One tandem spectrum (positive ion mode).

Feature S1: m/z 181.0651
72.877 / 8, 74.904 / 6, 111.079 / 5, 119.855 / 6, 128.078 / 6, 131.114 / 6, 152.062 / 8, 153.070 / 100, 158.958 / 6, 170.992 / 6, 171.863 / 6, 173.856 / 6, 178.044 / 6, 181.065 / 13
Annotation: Neutral losses: CO to 153.070. Formula candidates: C13H9O+ 0.24. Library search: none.

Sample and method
MS platform: LTQ Orbitrap
Run type: standard
Material: polyphenol standard compound
Extract: 75% methanol with 0.1% formic acid
Data set: MSn study of polyphenol standards
Repository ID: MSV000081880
